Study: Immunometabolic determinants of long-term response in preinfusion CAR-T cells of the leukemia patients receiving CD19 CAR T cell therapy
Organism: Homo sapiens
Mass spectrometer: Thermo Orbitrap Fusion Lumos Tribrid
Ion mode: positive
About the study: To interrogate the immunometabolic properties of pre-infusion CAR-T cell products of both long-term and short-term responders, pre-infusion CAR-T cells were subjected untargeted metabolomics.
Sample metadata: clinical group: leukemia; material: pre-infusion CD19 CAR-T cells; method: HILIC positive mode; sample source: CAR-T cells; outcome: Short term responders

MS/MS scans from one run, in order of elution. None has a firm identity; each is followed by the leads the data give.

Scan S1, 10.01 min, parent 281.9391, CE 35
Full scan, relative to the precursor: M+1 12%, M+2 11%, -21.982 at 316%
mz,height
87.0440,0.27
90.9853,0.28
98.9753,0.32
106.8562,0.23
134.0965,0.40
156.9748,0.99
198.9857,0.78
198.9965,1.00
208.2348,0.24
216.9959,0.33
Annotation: No formula scored well. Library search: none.

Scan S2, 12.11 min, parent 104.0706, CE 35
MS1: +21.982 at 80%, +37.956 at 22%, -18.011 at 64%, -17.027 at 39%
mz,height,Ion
58.0651,1.00,C3H8N+
62.0601,0.04,
104.0707,0.20,C4H10NO2+ precursor
Annotation: Ion C4H10NO2+, likely [M+H]+ of C4H9NO2; structure open. Likely class: Carboxylic acids and derivatives. This scan alone may not settle the call.
Structure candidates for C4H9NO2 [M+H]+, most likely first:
- Dimethylglycine, CN(C)CC(=O)O, p=0.25
- N-Ethylglycine, CCNCC(=O)O, p=0.06
- 2-aminobutyric acid, CCC(N)C(=O)O, p=0.04
- not listed, p=0.65

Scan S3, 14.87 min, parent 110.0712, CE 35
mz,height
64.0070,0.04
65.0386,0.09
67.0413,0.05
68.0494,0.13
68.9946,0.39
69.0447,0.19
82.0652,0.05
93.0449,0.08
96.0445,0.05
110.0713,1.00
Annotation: The ion is C5H8N3+.
